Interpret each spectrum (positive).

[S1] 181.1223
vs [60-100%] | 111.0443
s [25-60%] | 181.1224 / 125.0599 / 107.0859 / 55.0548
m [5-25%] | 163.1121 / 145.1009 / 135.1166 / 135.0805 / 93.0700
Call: Ion C11H17O2+, likely [M+H]+ of C11H16O2; structure open. Confidence 0.85. Eluted at 7.3 min.
Fragment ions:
  m/z 55.0548 C4H7+
  m/z 93.0700 C7H9+
  m/z 107.0859 C8H11+
  m/z 111.0443 C6H7O2+
  m/z 125.0599 C7H9O2+
  m/z 135.0805 C9H11O+
  m/z 135.1166 C10H15+
  m/z 145.1009 C11H13+
  m/z 163.1121 C11H15O+
  m/z 181.1224 precursor

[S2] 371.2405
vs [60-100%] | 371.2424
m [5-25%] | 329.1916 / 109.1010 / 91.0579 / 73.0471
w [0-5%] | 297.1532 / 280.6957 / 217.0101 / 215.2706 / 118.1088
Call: Ion formula C18H36NaO6+; adduct and structure open. This ion alone may not settle the call. Eluted at 7.5 min.

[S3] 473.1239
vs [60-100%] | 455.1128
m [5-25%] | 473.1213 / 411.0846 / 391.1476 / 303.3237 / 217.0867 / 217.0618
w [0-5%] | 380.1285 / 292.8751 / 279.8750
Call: Mass differences fit H2O to 455.1128. Eluted at 7.6 min.

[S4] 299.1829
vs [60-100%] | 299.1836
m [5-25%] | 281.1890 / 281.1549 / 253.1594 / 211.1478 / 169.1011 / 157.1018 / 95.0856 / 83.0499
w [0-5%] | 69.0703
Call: Ion formula C14H28NaO5+; adduct and structure open. This ion alone may not settle the call. Eluted at 7.9 min.

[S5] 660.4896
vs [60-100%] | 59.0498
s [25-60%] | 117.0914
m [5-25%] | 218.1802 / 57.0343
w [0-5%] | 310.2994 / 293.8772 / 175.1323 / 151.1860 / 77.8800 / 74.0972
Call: Tentative composition C32H70NO12+. Confidence 0.66. Eluted at 8.2 min.
Fragment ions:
  m/z 57.0343 C3H5O+
  m/z 59.0498 C3H7O+
  m/z 117.0914 C6H13O2+
  m/z 175.1323 C9H19O3+
Chance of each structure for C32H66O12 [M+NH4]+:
  CC(O)COC(C)COC(C)COC(C)COC(C)COC(C)COC(C)COC(C)COC(C)COC(C)COCCO (in silico) 0.10
  CCOCC(O)COC(C)COC(C)COC(C)COC(C)COC(C)COC(C)COC(C)COC(C)COC(C)CO 0.08
  CC(CO)OCC(C)OCC(C)OCC(C)OCC(C)OCC(C)OCC(C)OCC(C)OCC(C)OCC(C)OCCO (in silico) 0.04
  something else 0.78

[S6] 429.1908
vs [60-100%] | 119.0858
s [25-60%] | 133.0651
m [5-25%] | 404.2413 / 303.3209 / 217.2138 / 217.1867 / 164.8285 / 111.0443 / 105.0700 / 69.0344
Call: Tentative composition C24H29O7+. Confidence 0.74. Eluted at 8.3 min.
Fragment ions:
  m/z 69.0344 C4H5O+
  m/z 105.0700 C8H9+
  m/z 111.0443 C6H7O2+
  m/z 119.0858 C9H11+
  m/z 133.0651 C9H9O+

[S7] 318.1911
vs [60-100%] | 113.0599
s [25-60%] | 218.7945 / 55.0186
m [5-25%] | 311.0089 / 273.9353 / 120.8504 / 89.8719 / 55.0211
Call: Tentative composition C15H28NO6+. Confidence 0.89. Eluted at 8.7 min.
Fragment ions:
  m/z 55.0186 C3H3O+
  m/z 113.0599 C6H9O2+

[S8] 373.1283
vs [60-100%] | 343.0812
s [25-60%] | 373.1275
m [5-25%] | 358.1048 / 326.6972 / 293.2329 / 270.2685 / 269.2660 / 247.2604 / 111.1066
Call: Ion C20H21O7+, likely [M+H]+ of C20H20O7; structure open. Likely class: Flavonoids. Confidence 0.88. Eluted at 9.0 min.
Fragment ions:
  m/z 343.0812 C18H15O7+
  m/z 358.1048 C19H18O7+•
  m/z 373.1275 precursor
Chance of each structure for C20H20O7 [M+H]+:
  Tangeritin, COc1ccc(-c2cc(=O)c3c(OC)c(OC)c(OC)c(OC)c3o2)cc1 0.30
  3,4',5,6,7-Pentamethoxyflavone, COc1ccc(-c2oc3cc(OC)c(OC)c(OC)c3c(=O)c2OC)cc1 0.06
  something else 0.64

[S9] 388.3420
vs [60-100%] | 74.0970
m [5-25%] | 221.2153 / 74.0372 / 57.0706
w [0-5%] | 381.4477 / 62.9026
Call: Tentative composition C22H46NO4+. Confidence 0.85. Eluted at 9.1 min.
Fragment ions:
  m/z 57.0706 C4H9+
  m/z 74.0970 C4H12N+

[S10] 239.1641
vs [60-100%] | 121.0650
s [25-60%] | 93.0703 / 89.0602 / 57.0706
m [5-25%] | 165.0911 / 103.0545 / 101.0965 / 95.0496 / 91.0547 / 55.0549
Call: Tentatively 2-(2-butoxyethoxy)ethoxybenzene, CCCCOCCOCCOc1ccccc1 (C14H22O3, [M+H]+). Likely class: Phenol ethers. Confidence 0.68. Eluted at 9.6 min.
Fragment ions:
  m/z 55.0549 C4H7+
  m/z 57.0706 C4H9+
  m/z 91.0547 C7H7+
  m/z 93.0703 C7H9+
  m/z 95.0496 C6H7O+
  m/z 101.0965 C6H13O+
  m/z 103.0545 C8H7+
  m/z 121.0650 C8H9O+
  m/z 165.0911 C10H13O2+
Chance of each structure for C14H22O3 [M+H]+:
  2-(2-butoxyethoxy)ethoxybenzene, CCCCOCCOCCOc1ccccc1 0.68
  something else 0.32

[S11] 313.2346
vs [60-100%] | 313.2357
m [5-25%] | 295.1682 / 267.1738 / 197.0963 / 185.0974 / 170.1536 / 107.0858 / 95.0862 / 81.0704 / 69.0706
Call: Ion formula C16H34NaO4+; adduct and structure open. Likely class: Organooxygen compounds. This ion alone may not settle the call. Confidence 0.92. Eluted at 9.7 min.
Fragment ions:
  m/z 69.0706 C5H9+
  m/z 81.0704 C6H9+
  m/z 95.0862 C7H11+
  m/z 107.0858 C8H11+
  m/z 313.2357 precursor

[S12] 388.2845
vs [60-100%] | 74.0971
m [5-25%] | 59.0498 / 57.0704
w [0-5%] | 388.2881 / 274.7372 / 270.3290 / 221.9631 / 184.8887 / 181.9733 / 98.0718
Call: Tentative composition C24H38NO3+. Confidence 0.63. Eluted at 9.7 min.
Fragment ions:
  m/z 57.0704 C4H9+
  m/z 59.0498 C3H7O+
  m/z 74.0971 C4H12N+
  m/z 388.2881 precursor
Chance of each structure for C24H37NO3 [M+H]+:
  CC(C)(C)NC(=O)C1CCC2C3CCC4=C(O)C(=O)CCC4(C)C3CCC12C 0.42
  CC(C)(C)NC(=O)C1CCC2C3CCC4C(=O)C(=O)CCC4(C)C3CCC12C 0.05
  something else 0.53

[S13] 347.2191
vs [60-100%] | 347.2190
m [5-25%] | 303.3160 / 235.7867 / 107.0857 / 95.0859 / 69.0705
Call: Tentative composition C19H32NaO4+. This ion alone may not settle the call. Confidence 0.78. Eluted at 9.8 min.
Fragment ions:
  m/z 69.0705 C5H9+
  m/z 95.0859 C7H11+
  m/z 107.0857 C8H11+
  m/z 347.2190 precursor

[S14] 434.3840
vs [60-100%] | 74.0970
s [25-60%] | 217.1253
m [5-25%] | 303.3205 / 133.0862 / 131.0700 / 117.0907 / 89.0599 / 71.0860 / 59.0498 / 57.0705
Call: Small ions: 133.0862 C6H13O3+, 117.0907 C6H13O2+, 89.0599 C4H9O2+, 71.0860 C5H11+. Eluted at 9.8 min.

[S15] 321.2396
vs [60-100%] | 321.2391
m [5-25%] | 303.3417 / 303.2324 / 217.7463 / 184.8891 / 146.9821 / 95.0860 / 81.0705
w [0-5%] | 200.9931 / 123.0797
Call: Small ions: 95.0860 C7H11+, 81.0705 C6H9+. Eluted at 10.1 min.

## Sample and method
Source given for the study: environmental samples
Mass spectrometer: Q Exactive HF
Study design: Comparison of three solid phase extraction sorbents (C18, HLB, PPL) for extracting dissolved organic matter from river water for non-targeted LC-MS/MS. Two water types (RH2O and aH2O) were extracted with each sorbent, alongside blanks and a QC mix.
Preparation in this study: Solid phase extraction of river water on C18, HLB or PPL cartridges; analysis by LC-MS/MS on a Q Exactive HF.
Sample metadata: material: river water dissolved organic matter; extract: C18 solid phase extraction
Project: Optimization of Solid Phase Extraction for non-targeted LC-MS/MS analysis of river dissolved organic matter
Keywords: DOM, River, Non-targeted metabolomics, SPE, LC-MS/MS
